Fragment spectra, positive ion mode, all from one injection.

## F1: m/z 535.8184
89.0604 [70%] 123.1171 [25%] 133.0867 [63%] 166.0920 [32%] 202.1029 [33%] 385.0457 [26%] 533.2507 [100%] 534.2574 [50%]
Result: Fragments with one fitting formula: 133.0867 C6H13O3+, 123.1171 C9H15+, 89.0604 C4H9O2+. Elutes at 234 s.

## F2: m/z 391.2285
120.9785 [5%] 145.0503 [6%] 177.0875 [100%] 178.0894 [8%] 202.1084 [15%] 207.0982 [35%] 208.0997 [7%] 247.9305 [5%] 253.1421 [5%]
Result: [M+H]+ of C15H30N6O6, probably Hexa(methoxymethyl)melamine, COCN(COC)c1nc(N(COC)COC)nc(N(COC)COC)n1. Likely class: Organonitrogen compounds. Confidence 0.88. Elutes at 265 s.
Chance of each structure for C15H30N6O6 [M+H]+: 88% Hexa(methoxymethyl)melamine, COCN(COC)c1nc(N(COC)COC)nc(N(COC)COC)n1 | 12% not listed

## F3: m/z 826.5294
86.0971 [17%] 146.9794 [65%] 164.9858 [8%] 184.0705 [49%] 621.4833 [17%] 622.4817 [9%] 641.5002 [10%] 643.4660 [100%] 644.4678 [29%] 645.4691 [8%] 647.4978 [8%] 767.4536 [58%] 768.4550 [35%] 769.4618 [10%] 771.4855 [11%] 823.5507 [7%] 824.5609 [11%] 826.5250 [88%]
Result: Mass differences fit C3H9N to 767.4536. Fragments with one fitting formula: 86.0971 C5H12N+. Elutes at 591 s.

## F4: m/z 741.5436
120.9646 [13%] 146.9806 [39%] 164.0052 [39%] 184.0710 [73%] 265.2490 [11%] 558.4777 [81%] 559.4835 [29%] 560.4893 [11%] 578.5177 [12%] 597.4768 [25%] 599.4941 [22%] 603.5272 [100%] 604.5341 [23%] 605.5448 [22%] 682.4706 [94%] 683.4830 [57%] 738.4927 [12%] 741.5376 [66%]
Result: Mass differences fit C3H9N to 682.4706. Elutes at 594 s.

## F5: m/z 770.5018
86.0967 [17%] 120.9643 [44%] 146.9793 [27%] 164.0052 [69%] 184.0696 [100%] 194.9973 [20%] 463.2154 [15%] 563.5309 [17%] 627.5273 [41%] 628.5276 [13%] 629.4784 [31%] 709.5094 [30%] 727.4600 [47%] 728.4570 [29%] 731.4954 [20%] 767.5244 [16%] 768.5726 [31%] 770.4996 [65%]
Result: Mass differences fit C3H6 to 728.4570. Fragments with one fitting formula: 86.0967 C5H12N+. Elutes at 610 s.

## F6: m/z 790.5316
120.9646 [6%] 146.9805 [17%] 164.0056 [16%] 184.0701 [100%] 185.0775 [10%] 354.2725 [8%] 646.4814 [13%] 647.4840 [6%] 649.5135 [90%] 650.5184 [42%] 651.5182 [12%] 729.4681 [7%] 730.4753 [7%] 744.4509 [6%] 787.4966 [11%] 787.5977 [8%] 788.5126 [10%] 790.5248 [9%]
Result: Ion formula C45H77NO8P+; adduct and structure open. A better scan would help confirm this. Elutes at 618 s.

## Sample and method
Organism: Mus musculus
Acquired on: impact
Study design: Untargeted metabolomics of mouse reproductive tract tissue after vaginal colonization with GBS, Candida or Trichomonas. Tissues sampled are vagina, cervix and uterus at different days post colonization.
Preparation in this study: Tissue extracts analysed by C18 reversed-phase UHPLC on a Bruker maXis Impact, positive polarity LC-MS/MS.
Treatment: GBS colonization
Method: C18 RP-UHPLC positive maXis Impact
Material: vagina
